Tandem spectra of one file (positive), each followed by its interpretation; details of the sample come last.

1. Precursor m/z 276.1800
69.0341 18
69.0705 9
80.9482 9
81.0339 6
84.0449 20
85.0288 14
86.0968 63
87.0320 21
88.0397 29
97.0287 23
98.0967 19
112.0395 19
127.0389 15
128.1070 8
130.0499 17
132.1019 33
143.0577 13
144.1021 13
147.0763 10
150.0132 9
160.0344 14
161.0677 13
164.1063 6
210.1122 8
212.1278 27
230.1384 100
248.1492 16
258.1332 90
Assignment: Reads as inorganic or metal-containing ion. A better scan would help confirm this. (p = 0.78). RT = 0.4 min

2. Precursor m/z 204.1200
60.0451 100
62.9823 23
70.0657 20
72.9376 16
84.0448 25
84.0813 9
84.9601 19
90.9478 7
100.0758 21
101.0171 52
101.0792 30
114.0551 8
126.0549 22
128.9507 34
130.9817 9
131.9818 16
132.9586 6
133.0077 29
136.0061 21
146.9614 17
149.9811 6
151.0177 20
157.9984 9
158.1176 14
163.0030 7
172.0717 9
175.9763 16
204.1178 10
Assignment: Reads as inorganic or metal-containing ion. A better scan would help confirm this. (p = 0.78). RT = 0.4 min

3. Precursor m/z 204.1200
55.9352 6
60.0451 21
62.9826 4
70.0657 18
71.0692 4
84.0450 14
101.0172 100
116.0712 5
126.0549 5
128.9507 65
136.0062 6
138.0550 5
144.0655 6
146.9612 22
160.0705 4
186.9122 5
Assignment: Reads as inorganic or metal-containing ion. A better scan would help confirm this. (p = 0.78). RT = 0.4 min

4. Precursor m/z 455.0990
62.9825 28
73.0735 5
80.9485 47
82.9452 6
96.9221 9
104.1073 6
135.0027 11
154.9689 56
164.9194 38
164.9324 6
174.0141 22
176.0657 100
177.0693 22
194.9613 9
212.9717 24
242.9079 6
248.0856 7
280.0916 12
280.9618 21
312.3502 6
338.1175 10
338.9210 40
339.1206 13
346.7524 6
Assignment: Reads as inorganic or metal-containing ion. (p = 0.80). RT = 0.5 min

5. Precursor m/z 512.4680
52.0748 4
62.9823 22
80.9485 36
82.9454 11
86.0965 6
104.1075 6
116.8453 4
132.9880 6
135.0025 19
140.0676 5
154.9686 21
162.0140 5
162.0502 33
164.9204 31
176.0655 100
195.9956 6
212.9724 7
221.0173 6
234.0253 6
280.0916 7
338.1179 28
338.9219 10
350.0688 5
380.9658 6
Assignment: Low-mass fragments fit 104.1075 C5H14NO+, 86.0965 C5H12N+. No formula scored well. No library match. RT = 0.4 min

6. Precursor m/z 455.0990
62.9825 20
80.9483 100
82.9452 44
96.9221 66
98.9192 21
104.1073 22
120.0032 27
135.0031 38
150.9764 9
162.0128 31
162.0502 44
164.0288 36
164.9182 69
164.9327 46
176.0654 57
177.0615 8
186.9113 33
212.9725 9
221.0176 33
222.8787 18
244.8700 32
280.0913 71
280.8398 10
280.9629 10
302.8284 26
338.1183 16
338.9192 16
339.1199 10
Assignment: Reads as inorganic or metal-containing ion. A better scan would help confirm this. (p = 0.78). RT = 0.4 min

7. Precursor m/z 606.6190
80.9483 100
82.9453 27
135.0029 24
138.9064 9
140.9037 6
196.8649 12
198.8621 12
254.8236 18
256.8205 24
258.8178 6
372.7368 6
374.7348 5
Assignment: Reads as inorganic or metal-containing ion. (p = 0.80). RT = 0.4 min

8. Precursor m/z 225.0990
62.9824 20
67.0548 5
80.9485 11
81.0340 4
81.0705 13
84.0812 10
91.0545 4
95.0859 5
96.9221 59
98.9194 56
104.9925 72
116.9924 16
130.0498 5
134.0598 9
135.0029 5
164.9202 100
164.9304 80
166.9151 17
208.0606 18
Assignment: Reads as inorganic or metal-containing ion. A better scan would help confirm this. (p = 0.78). RT = 0.4 min

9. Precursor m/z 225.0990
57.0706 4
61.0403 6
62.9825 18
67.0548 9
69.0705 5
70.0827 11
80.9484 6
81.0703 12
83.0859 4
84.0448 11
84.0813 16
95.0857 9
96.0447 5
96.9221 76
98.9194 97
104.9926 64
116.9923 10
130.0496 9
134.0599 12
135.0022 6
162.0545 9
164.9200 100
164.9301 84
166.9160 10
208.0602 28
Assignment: Reads as inorganic or metal-containing ion. A better scan would help confirm this. (p = 0.78). RT = 0.4 min

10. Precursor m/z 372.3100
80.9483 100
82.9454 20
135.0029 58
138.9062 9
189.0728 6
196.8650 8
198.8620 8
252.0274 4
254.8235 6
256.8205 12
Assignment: Composition C21H42NO4+; not identified further. A better scan would help confirm this. Some main peaks are unassigned, so the spectrum may be mixed. RT = 0.4 min

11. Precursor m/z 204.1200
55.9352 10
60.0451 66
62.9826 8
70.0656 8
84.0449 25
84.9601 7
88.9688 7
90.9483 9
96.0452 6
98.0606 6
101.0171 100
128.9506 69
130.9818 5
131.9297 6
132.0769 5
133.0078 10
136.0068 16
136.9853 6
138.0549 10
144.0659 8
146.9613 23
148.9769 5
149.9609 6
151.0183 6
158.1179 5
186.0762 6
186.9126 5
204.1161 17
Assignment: Reads as inorganic or metal-containing ion. A better scan would help confirm this. (p = 0.78). RT = 0.4 min

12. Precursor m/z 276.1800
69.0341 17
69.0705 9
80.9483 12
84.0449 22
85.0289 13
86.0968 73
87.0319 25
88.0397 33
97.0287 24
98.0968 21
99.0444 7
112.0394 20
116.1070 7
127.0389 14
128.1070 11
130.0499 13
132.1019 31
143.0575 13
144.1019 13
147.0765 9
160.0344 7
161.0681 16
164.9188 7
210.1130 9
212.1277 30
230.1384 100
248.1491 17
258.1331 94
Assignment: Reads as inorganic or metal-containing ion. A better scan would help confirm this. (p = 0.78). RT = 0.4 min

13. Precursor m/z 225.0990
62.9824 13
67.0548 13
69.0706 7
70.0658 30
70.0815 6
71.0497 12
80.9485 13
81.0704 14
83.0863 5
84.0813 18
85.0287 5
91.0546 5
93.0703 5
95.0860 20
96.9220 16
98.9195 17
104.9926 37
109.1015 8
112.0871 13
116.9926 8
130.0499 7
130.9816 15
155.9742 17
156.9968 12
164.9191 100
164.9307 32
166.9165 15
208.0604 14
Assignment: Reads as inorganic or metal-containing ion. A better scan would help confirm this. (p = 0.78). RT = 0.5 min

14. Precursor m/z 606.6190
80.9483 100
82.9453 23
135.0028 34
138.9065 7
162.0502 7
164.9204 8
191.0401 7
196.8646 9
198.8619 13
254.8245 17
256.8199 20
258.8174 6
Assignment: Reads as inorganic or metal-containing ion. (p = 0.80). RT = 0.4 min

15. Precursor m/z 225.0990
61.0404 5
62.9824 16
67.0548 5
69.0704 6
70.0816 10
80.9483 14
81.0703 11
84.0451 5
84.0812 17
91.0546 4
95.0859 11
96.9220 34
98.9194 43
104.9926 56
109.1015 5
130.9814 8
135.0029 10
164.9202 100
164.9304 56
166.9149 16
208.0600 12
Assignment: Reads as inorganic or metal-containing ion. A better scan would help confirm this. (p = 0.78). RT = 0.4 min

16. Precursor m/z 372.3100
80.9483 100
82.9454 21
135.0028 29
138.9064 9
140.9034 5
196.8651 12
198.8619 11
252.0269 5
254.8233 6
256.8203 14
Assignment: Composition C21H42NO4+; not identified further. A better scan would help confirm this. Some main peaks are unassigned, so the spectrum may be mixed. RT = 0.4 min

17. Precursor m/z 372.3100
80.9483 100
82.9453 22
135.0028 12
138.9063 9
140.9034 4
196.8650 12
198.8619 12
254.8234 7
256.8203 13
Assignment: Composition C21H42NO4+; not identified further. A better scan would help confirm this. Some main peaks are unassigned, so the spectrum may be mixed. RT = 0.4 min

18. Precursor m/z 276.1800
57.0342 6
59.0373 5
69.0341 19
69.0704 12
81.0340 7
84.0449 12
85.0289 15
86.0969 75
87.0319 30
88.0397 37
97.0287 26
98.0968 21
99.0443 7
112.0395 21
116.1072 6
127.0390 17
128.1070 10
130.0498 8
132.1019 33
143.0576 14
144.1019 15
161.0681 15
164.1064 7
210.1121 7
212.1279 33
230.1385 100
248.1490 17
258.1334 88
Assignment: Reads as inorganic or metal-containing ion. A better scan would help confirm this. (p = 0.78). RT = 0.4 min

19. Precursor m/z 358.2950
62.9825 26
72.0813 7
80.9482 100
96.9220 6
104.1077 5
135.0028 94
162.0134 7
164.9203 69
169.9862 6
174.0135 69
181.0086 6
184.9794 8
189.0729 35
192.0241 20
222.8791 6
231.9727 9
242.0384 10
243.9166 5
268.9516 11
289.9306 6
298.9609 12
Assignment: Low-mass fragments fit 104.1077 C5H14NO+, 72.0813 C4H10N+. No formula scored well. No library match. RT = 0.4 min

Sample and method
Organism or sample type: Papio
Instrument: Q Exactive
Preparation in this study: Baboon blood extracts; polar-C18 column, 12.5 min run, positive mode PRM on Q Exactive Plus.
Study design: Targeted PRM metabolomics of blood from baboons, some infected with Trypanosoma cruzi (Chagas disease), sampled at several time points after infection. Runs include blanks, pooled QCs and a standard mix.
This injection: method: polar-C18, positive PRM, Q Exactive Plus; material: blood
Project: Massive UTEP BB Pos PRM 04192019
